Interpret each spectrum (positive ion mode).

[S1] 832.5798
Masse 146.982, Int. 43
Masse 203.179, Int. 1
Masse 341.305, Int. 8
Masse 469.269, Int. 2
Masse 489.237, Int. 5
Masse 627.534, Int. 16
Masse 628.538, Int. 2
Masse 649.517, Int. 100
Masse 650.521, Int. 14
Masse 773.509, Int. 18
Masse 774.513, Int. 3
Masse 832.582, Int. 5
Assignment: A weak lead: PC 38:4, C46H84NO8P, [M+Na]+. Estimated probability 0.50. It comes off at 20.6 min.

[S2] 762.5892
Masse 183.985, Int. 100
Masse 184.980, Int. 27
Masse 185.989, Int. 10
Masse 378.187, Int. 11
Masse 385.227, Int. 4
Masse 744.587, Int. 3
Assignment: Best ion formula, uncertain: C42H83NO8P+. The selected precursor is its M+2 isotope peak. It comes off at 20.7 min.

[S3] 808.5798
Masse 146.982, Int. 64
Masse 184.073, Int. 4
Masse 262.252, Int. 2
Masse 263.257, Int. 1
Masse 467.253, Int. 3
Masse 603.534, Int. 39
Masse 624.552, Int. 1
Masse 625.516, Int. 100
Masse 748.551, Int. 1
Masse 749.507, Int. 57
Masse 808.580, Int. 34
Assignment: Best ion formula, uncertain: C44H84NNaO8P+. Estimated probability 0.64. It comes off at 20.8 min.

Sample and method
MS platform: LTQ Velos ETD
Preparation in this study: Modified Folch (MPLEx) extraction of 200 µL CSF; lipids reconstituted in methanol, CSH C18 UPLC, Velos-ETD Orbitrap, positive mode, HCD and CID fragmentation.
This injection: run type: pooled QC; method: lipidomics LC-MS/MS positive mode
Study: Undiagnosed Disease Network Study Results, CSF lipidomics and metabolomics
